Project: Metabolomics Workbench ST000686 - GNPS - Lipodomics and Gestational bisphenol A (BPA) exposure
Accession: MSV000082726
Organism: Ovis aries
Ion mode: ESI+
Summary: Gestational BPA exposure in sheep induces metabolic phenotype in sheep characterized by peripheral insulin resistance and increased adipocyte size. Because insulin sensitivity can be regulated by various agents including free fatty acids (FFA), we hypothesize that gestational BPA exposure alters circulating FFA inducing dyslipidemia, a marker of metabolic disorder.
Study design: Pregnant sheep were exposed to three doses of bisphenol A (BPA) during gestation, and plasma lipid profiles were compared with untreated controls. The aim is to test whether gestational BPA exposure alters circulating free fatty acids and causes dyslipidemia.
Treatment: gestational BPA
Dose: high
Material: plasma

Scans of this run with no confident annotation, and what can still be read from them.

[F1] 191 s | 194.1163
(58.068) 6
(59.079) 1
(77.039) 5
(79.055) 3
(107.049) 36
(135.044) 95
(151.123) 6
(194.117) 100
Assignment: [M]+ of C11H16NO2; a weak lead is (4-carboxyphenyl)methyl-trimethylazanium, C[N+](C)(C)Cc1ccc(C(=O)O)cc1 or something close to it.
Candidates for C11H16NO2 [M]+, with the chance of each: (4-carboxyphenyl)methyl-trimethylazanium, C[N+](C)(C)Cc1ccc(C(=O)O)cc1 (34%); (3-carboxyphenyl)methyl-trimethylazanium, C[N+](C)(C)Cc1cccc(C(=O)O)c1 (6%); other (60%)
Peak formulas, by exact mass: 77.039 = C6H5+; 107.049 = C7H7O+ (loss of C4H9NO); 135.044 = C8H7O2+ (loss of C3H9N); 194.117 = precursor

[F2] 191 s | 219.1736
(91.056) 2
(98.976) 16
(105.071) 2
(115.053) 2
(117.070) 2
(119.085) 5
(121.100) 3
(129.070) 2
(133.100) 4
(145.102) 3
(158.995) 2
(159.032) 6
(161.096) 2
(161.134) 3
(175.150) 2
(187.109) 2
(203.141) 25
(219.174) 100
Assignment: Small ions: 145.102 C11H13+, 117.070 C9H9+. Formula: undetermined. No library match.

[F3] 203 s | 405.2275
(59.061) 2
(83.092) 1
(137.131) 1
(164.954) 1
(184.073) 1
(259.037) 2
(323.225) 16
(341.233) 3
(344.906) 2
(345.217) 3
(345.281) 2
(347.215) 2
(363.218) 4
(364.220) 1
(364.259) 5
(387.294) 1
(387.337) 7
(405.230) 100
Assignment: Mass differences fit C2H2O to 363.218. Small ions: 59.061 C2H7N2+. Formula: undetermined. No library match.

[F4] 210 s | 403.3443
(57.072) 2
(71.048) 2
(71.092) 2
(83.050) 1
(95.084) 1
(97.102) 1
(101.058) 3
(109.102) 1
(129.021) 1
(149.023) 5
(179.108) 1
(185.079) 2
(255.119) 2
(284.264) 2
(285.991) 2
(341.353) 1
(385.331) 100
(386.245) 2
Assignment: Tentative formulas, best first: C23H47O5+ (58% of fragment height); C24H43N4O+ (57% of fragment height). The first would be C23H46O5 as [M+H]+. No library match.

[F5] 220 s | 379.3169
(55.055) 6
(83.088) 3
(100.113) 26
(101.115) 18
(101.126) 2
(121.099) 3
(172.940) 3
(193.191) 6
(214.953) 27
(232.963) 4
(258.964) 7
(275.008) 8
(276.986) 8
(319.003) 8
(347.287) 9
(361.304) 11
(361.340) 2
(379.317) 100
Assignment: Small ions: 100.113 C6H14N+, 55.055 C4H7+. Formula: undetermined. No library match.

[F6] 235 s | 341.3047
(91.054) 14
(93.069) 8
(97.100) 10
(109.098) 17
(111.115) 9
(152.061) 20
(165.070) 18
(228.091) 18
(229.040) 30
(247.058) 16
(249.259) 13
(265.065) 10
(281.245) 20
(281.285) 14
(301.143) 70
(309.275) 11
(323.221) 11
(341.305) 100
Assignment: Ion formula probably C21H41O3+.

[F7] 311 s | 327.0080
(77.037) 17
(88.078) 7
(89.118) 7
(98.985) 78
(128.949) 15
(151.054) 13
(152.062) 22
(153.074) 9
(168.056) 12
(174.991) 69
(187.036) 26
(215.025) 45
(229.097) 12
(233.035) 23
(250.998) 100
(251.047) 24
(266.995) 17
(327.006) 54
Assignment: Ion C9H19Cl3O4P+, likely [M+H]+ of C9H18Cl3O4P; structure open.

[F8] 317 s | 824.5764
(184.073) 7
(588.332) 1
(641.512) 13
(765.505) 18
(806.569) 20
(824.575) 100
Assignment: Tentatively the lipid PC 38:5;O (C46H82NO9P, [M+H]+).
Peak formulas, by exact mass: 184.073 = C5H15NO4P+; 765.505 = C43H74O9P+ (loss of C3H9N); 806.569 = C46H81NO8P+ (loss of H2O); 824.575 = precursor

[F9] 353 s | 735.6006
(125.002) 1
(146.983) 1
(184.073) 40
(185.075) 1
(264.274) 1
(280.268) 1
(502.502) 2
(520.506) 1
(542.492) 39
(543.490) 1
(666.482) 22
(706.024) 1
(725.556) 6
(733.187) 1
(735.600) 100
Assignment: Tentatively the lipid PC O-32:1 (C40H80NO7P, [M+NH4]+).

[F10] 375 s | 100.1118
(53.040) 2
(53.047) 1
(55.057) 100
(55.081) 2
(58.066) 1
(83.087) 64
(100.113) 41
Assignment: Ion formula probably C6H14N+. Possibly formed in the source.

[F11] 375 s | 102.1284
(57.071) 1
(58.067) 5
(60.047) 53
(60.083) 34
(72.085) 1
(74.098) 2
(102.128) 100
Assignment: Ion formula probably C6H16N+.

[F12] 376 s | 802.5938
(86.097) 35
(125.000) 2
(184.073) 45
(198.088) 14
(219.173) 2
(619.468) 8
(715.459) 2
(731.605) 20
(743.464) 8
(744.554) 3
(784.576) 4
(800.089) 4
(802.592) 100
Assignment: Ion formula probably C44H85NO9P+.
Peak formulas, by exact mass: 86.097 = C5H12N+; 125.000 = C2H6O4P+; 184.073 = C5H15NO4P+; 198.088 = C6H17NO4P+; 219.173 = C15H23O+; 619.468 = C34H68O7P+; 744.554 = C41H79NO8P+ (loss of C3H6O); 802.592 = precursor

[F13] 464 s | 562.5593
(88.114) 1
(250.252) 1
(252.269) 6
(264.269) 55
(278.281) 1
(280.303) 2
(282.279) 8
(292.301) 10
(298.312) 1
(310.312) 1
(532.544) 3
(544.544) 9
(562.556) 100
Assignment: Probably Cer 37:1;O2, C37H73NO3, as [M+H-H2O]+.
Peak formulas, by exact mass: 252.269 = C17H34N+; 264.269 = C18H34N+; 282.279 = C18H36NO+; 292.301 = C20H38N+; 532.544 = C36H70NO+ (loss of CH2O); 544.544 = C37H70NO+ (loss of H2O); 562.556 = precursor

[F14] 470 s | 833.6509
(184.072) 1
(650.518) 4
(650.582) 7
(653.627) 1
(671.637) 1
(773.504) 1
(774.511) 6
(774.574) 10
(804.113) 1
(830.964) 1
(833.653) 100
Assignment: Lipid SM 42:3;O2 (C47H91N2O6P, [M+Na]+); chains and positions are not fixed.

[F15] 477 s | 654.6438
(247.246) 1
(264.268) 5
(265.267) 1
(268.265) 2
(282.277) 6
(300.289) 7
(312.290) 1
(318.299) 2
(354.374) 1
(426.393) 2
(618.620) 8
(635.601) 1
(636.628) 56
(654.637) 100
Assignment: Tentatively the lipid Cer 41:0;O3 (C41H83NO4, [M+H]+).
Peak formulas, by exact mass: 264.268 = C18H34N+; 300.289 = C18H38NO2+; 318.299 = C18H40NO3+; 618.620 = C41H80NO2+ (loss of 2 H2O); 636.628 = C41H82NO3+ (loss of H2O); 654.637 = precursor

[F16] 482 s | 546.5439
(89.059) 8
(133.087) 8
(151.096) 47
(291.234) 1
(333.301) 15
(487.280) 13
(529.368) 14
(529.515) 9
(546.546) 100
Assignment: Mass differences fit NH3 to 529.515. Small ions: 89.059 C4H9O2+. Possible markers: 89.059 (polyethylene glycol unit). Formula: undetermined. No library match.

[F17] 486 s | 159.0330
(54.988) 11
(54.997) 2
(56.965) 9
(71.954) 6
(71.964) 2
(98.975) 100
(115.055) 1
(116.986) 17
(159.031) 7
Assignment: Reads as inorganic or metal-containing ion.

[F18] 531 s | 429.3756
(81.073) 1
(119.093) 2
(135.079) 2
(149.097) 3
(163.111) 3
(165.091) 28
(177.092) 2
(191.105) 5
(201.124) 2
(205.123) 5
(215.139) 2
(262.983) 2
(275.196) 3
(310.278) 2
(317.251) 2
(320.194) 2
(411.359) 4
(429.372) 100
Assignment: Composition C29H49O2+; not identified further. This scan alone may not settle the call.
Peak formulas, by exact mass: 149.097 = C10H13O+; 163.111 = C11H15O+; 165.091 = C10H13O2+; 177.092 = C11H13O2+; 205.123 = C13H17O2+; 429.372 = precursor

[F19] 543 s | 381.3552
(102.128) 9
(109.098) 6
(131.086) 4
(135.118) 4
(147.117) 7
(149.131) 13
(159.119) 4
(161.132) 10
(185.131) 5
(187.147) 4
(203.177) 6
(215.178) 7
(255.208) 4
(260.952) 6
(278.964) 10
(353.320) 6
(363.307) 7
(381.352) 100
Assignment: Small ions: 161.132 C12H17+, 147.117 C11H15+, 131.086 C10H11+, 102.128 C6H16N+. Formula: undetermined. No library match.

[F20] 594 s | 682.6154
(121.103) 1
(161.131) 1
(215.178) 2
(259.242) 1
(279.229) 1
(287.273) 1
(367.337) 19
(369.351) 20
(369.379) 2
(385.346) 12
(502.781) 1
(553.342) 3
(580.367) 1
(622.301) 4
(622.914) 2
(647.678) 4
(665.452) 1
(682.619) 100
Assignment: Probably CE 18:2;O, C45H76O3, as [M+NH4]+.
Peak formulas, by exact mass: 215.178 = C16H23+; 259.242 = C19H31+; 287.273 = C21H35+; 367.337 = C27H43+; 369.351 = C27H45+; 385.346 = C27H45O+; 682.619 = precursor

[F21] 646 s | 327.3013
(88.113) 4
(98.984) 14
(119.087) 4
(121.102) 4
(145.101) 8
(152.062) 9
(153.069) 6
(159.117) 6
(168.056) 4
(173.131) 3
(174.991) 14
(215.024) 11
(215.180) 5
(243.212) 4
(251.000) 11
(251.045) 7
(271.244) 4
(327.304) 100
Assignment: Small ions: 121.102 C9H13+, 88.113 C5H14N+. Formula: undetermined. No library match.

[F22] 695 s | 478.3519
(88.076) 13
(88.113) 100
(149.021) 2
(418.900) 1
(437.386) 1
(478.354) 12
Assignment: Tentative formulas, best first: C28H48NO5+ (80% of fragment height). The first would be C28H47NO5 as [M+H]+. Assuming C28H48NO5+: fragment formulas: 88.113 C5H14N+, 88.076 C4H10NO+. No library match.

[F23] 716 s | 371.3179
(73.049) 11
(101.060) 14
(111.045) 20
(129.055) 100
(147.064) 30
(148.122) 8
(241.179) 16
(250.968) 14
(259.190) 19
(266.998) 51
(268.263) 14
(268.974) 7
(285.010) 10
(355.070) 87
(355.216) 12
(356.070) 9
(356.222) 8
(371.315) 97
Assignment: Ion C22H43O4+, likely [M+H]+ of C22H42O4; structure open. Class: Fatty Acyls.
Candidates for C22H42O4 [M+H]+, with the chance of each: Di(2-ethylhexyl) adipate, CCCCC(CC)COC(=O)CCCCC(=O)OCC(CC)CCCC (30%); Dioctyl adipate, CCCCCCCCOC(=O)CCCCC(=O)OCCCCCCCC (10%); other (60%)
Peak formulas, by exact mass: 101.060 = C5H9O2+; 111.045 = C6H7O2+; 129.055 = C6H9O3+; 147.064 = C6H11O4+; 241.179 = C14H25O3+; 259.190 = C14H27O4+; 371.315 = precursor
